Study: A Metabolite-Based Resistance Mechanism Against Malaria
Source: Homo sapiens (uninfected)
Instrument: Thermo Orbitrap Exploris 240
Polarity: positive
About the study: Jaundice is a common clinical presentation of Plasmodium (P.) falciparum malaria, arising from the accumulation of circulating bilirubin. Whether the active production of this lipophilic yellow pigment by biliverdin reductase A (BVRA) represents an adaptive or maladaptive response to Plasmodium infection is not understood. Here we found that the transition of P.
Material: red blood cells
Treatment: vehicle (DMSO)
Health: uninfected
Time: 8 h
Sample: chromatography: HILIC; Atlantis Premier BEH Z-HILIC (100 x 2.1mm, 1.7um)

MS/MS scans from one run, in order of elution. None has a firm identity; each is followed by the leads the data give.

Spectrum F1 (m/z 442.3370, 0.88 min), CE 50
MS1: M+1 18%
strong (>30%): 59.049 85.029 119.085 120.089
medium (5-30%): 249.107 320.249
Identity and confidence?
[M+NH4]+ of C21H44O8; best candidate, uncertain: PPG (7), CC(O)COC(C)COC(C)COC(C)COC(C)COC(C)COC(C)CO. This scan alone may not settle the call.
Candidates for C21H44O8 [M+NH4]+, with the chance of each: PPG (7), CC(O)COC(C)COC(C)COC(C)COC(C)COC(C)COC(C)CO (0.53); other (0.47)
Annotated peaks: m/z 59.049 C3H7O+; m/z 85.029 C4H5O2+; m/z 119.085 C9H11+

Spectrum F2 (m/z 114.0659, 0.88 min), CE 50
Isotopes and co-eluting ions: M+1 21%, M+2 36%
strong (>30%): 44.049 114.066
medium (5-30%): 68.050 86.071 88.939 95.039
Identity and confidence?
Fragments with one fitting formula: 86.071 C3H8N3+, 68.050 C4H6N+, 44.049 C2H6N+.

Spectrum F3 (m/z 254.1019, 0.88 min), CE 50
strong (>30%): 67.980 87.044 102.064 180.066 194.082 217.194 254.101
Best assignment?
Ion formula probably C12H16NO5+.
Annotated peaks: m/z 87.044 C4H7O2+; m/z 180.066 C9H10NO3+ loss of C3H6O2; m/z 194.082 C10H12NO3+ loss of C2H4O2; m/z 254.101 precursor

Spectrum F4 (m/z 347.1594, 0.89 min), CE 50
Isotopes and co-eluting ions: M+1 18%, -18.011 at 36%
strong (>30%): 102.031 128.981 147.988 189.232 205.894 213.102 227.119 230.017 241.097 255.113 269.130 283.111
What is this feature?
Ion formula probably C18H23N2O5+. This ion alone may not settle the call.
Annotated peaks: m/z 128.981 C4HO5+; m/z 213.102 C13H13N2O+; m/z 241.097 C14H13N2O2+; m/z 255.113 C15H15N2O2+ loss of C3H8O3

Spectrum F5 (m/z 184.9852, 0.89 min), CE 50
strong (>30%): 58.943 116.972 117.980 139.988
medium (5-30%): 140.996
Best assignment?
Reads as inorganic or metal-containing ion.

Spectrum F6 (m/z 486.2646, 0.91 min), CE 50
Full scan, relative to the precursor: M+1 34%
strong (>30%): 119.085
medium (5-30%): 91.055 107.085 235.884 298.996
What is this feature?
Fragments with one fitting formula: 119.085 C9H11+, 107.085 C8H11+.

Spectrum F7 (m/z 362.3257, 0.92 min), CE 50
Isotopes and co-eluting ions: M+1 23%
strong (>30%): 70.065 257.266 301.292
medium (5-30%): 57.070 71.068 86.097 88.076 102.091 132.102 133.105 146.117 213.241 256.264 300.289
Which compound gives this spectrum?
Likely formula C20H44NO4 ([M]+, ion C20H44NO4+).

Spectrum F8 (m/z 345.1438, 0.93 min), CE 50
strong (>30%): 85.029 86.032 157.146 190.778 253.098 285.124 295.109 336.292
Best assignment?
Ion formula probably C18H21N2O5+. This scan alone may not settle the call.

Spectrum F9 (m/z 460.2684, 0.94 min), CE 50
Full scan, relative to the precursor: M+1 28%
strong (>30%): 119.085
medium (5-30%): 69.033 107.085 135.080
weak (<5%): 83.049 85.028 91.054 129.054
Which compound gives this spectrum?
Ion formula probably C26H38NO6+. This scan alone may not settle the call.
Annotated peaks: m/z 69.033 C4H5O+; m/z 107.085 C8H11+; m/z 119.085 C9H11+; m/z 135.080 C9H11O+

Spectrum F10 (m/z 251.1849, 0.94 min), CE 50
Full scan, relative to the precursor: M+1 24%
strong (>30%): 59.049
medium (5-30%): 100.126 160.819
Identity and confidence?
Ion formula probably C12H27O5+.
Candidates for C12H26O5 [M+H]+, with the chance of each: Tetrapropylene glycol, CC(O)COC(C)COC(C)COC(C)CO (0.40); CC(O)COC(C)COCC(C)OCC(C)O (0.04); other (0.56)
Annotated peaks: m/z 59.049 C3H7O+

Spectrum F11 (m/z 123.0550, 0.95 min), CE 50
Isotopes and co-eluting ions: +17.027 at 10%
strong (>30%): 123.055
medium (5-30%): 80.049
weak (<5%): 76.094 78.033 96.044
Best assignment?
Likely Nicotinamide, NC(=O)c1cccnc1 or a close isomer (C6H6N2O, [M+H]+).
Candidates for C6H6N2O [M+H]+, with the chance of each: Nicotinamide, NC(=O)c1cccnc1 (0.44); other (0.56)
Annotated peaks: m/z 78.033 C5H4N+ loss of CH3NO; m/z 80.049 C5H6N+ loss of HNCO; m/z 96.044 C5H6NO+ loss of HCN; m/z 123.055 precursor

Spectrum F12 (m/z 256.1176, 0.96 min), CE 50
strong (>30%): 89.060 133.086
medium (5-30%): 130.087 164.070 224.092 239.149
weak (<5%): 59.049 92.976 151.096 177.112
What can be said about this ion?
Likely formula C12H17NO5 ([M+H]+, ion C12H18NO5+). The spectrum may be mixed.
Annotated peaks: m/z 89.060 C4H9O2+; m/z 130.087 C6H12NO2+; m/z 133.086 C6H13O3+; m/z 151.096 C6H15O4+; m/z 164.070 C9H10NO2+ loss of C3H8O3; m/z 224.092 C11H14NO4+ loss of CH4O

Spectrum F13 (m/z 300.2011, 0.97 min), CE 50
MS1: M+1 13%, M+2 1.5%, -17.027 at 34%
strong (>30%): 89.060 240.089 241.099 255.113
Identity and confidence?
Composition C12H30NO7+; not identified further. This ion alone may not settle the call. Some main peaks are unassigned, so the spectrum may be mixed.

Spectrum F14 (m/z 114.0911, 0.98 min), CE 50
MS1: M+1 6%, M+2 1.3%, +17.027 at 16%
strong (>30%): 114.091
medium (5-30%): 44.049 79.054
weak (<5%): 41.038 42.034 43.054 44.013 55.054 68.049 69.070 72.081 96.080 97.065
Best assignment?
[M+H]+ of C6H11NO, probably Caprolactam, OC1=NCCCCC1.
Candidates for C6H11NO [M+H]+, with the chance of each: Caprolactam, OC1=NCCCCC1 (0.80); Cyclohexanone oxime, ON=C1CCCCC1 (0.09); other (0.11)
Annotated peaks: m/z 41.038 C3H5+ loss of C3H7NO; m/z 42.034 C2H4N+ loss of C4H8O; m/z 43.054 C3H7+ loss of C3H5NO; m/z 44.013 CH2NO+ loss of C5H10; m/z 44.049 C2H6N+ loss of C4H6O; m/z 55.054 C4H7+ loss of C2H5NO; m/z 68.049 C4H6N+ loss of C2H6O; m/z 69.070 C5H9+ loss of CH3NO; m/z 72.081 C4H10N+ loss of C2H2O; m/z 79.054 C6H7+ loss of H2O + NH3; m/z 96.080 C6H10N+ loss of H2O; m/z 97.065 C6H9O+ loss of NH3; m/z 114.091 precursor

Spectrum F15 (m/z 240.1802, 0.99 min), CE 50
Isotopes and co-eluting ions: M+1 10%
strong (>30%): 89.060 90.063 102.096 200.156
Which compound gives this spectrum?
Ion formula probably C10H26NO5+. Some main peaks are unassigned, so the spectrum may be mixed.
